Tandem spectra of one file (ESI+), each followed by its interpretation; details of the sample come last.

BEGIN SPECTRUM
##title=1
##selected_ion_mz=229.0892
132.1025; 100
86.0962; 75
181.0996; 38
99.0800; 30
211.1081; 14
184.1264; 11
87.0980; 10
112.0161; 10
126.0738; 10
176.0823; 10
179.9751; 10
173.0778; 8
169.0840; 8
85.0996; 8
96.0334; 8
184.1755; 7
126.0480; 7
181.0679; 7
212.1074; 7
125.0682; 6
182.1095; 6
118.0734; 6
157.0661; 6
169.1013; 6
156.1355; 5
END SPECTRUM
Small ions: 85.0996 C6H13+. No confident formula. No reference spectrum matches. RT 193 s.

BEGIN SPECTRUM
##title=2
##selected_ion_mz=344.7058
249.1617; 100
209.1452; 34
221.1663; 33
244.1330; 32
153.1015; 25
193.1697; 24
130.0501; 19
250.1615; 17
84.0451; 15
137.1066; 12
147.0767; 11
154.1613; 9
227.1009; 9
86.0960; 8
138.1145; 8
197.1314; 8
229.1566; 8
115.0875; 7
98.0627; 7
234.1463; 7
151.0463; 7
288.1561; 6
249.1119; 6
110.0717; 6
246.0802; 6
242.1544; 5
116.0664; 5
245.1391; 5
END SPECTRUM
Small ions: 115.0875 C5H11N2O+, 86.0960 C5H12N+, 84.0451 C4H6NO+. No confident formula. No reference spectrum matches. RT 194 s.

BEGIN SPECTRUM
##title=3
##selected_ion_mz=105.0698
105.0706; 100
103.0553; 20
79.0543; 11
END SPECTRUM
Ion formula C8H9+; adduct and structure open. RT 194 s.

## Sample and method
Study organism: Escherichia coli
Acquired on: maXis 4G
Study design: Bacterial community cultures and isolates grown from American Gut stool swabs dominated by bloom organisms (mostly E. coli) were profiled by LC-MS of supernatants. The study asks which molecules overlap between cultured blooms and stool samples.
Medium: tryptic soy broth
Material: culture supernatant
Extract: solid-phase extraction, methanol eluate
Project: AMG Bloom Attack
